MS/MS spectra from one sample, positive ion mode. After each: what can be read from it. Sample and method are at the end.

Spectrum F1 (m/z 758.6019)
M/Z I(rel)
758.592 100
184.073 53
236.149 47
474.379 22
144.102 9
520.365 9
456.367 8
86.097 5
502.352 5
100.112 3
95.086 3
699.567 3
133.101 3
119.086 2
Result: Small ions: 133.101 C10H13+, 100.112 C6H14N+, 95.086 C7H11+, 86.097 C5H12N+. Formula: undetermined. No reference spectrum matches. Elutes at 10.6 min.

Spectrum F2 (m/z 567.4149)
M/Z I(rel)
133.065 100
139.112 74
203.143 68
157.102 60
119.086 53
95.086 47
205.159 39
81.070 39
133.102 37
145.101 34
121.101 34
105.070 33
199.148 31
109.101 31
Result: Small ions: 157.102 C12H13+, 145.101 C11H13+, 139.112 C9H15O+, 133.102 C10H13+, 121.101 C9H13+, 119.086 C9H11+, 109.101 C8H13+, 105.070 C8H9+, 95.086 C7H11+, 81.070 C6H9+. Formula candidates: C35H55N2O4+ (100% of fragment height). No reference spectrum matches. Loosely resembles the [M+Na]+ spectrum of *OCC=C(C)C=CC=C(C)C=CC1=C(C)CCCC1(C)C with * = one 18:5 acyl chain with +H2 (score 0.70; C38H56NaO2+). Elutes at 11.1 min.

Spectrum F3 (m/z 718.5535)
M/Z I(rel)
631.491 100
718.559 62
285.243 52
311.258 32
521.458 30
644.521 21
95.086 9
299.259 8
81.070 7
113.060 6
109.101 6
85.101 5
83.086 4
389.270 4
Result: Small ions: 109.101 C8H13+, 95.086 C7H11+, 81.070 C6H9+. Formula: undetermined. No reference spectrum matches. Elutes at 11.4 min.

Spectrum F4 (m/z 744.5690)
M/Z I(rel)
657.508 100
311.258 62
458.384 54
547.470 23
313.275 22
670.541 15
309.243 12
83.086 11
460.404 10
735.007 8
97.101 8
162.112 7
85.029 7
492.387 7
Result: Small ions: 97.101 C7H13+, 85.029 C4H5O2+, 83.086 C6H11+. Formula: undetermined. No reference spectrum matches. Elutes at 11.5 min.

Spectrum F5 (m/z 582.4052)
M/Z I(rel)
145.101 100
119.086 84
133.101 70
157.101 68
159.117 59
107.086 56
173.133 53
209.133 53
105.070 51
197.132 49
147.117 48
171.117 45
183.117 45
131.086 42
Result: Tentative composition C40H53O3+. The selected precursor is its M+1 isotope peak. Confidence 0.50. Elutes at 10.7 min.

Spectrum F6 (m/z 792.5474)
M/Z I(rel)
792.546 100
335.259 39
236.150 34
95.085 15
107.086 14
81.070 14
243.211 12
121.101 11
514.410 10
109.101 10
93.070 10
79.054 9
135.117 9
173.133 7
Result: Small ions: 173.133 C13H17+, 135.117 C10H15+, 121.101 C9H13+, 109.101 C8H13+, 107.086 C8H11+, 95.085 C7H11+, 93.070 C7H9+, 81.070 C6H9+, 79.054 C6H7+. Formula: undetermined. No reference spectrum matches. Elutes at 11.0 min.

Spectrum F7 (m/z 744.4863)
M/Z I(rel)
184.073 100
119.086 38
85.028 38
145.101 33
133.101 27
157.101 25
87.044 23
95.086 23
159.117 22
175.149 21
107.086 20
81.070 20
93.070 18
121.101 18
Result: Small ions: 159.117 C12H15+, 157.101 C12H13+, 145.101 C11H13+, 133.101 C10H13+, 121.101 C9H13+, 119.086 C9H11+, 107.086 C8H11+, 95.086 C7H11+, 93.070 C7H9+, 87.044 C4H7O2+, 85.028 C4H5O2+, 81.070 C6H9+. Formula candidates: C46H66NO7+ (100% of fragment height). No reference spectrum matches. Elutes at 10.4 min.

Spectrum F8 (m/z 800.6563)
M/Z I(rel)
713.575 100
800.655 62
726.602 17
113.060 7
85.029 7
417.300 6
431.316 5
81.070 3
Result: Small ions: 113.060 C6H9O2+, 85.029 C4H5O2+. Formula: undetermined. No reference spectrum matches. Elutes at 11.3 min.

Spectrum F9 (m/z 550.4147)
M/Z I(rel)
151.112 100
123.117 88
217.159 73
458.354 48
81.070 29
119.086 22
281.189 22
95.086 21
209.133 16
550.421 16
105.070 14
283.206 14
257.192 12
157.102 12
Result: Small ions: 157.102 C12H13+, 151.112 C10H15O+, 123.117 C9H15+, 119.086 C9H11+, 105.070 C8H9+, 95.086 C7H11+, 81.070 C6H9+. Formula: undetermined. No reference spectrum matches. Elutes at 10.9 min.

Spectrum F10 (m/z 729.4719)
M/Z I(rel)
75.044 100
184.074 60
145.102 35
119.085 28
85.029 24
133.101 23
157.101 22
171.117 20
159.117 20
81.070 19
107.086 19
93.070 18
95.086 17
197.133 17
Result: Small ions: 171.117 C13H15+, 159.117 C12H15+, 157.101 C12H13+, 145.102 C11H13+, 133.101 C10H13+, 119.085 C9H11+, 107.086 C8H11+, 95.086 C7H11+, 93.070 C7H9+, 85.029 C4H5O2+, 81.070 C6H9+, 75.044 C3H7O2+. Formula candidates: C39H70O10P+ (100% of fragment height); C46H65O7+ (100% of fragment height). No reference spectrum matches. Elutes at 10.5 min.

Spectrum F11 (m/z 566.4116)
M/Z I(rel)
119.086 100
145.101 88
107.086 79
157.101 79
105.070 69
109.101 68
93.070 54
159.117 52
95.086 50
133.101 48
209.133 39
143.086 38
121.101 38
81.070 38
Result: Small ions: 159.117 C12H15+, 157.101 C12H13+, 145.101 C11H13+, 143.086 C11H11+, 133.101 C10H13+, 121.101 C9H13+, 119.086 C9H11+, 109.101 C8H13+, 107.086 C8H11+, 105.070 C8H9+, 95.086 C7H11+, 93.070 C7H9+, 81.070 C6H9+. Formula candidates: C38H52N3O+ (100% of fragment height). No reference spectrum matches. Elutes at 11.6 min.

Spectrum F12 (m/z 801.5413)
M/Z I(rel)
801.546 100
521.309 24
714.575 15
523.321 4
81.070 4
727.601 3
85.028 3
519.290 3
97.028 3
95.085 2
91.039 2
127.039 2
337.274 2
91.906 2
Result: Small ions: 95.085 C7H11+, 91.039 C3H7O3+, 85.028 C4H5O2+, 81.070 C6H9+. Formula: undetermined. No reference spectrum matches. Elutes at 11.5 min.

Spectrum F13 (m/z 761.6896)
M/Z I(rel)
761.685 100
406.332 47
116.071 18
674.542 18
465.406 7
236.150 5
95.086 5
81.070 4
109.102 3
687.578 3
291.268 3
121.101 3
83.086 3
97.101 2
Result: Small ions: 121.101 C9H13+, 116.071 C5H10NO2+, 109.102 C8H13+, 95.086 C7H11+, 83.086 C6H11+, 81.070 C6H9+. Formula: undetermined. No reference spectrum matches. Elutes at 11.1 min.

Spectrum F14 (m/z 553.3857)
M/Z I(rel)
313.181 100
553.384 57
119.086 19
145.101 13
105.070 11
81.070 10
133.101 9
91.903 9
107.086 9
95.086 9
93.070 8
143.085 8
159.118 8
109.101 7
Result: Small ions: 159.118 C12H15+, 145.101 C11H13+, 143.085 C11H11+, 133.101 C10H13+, 119.086 C9H11+, 109.101 C8H13+, 107.086 C8H11+, 105.070 C8H9+, 95.086 C7H11+, 93.070 C7H9+, 81.070 C6H9+. Formula: undetermined. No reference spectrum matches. Elutes at 11.4 min.

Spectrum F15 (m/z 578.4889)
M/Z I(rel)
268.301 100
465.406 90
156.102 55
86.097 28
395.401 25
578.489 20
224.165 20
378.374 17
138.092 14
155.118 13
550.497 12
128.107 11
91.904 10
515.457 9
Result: Small ions: 156.102 C8H14NO2+, 138.092 C8H12NO+, 128.107 C7H14NO+, 86.097 C5H12N+. Commonly read as 86.097 (leucine or isoleucine immonium), though other structures fit. Formula: undetermined. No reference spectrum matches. Elutes at 10.9 min.

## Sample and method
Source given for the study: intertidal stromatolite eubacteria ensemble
Instrument: Q Exactive
Preparation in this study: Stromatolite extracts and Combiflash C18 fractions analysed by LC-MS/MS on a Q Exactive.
This injection: setting: intertidal pool; material: stromatolite; flag: 10
Title: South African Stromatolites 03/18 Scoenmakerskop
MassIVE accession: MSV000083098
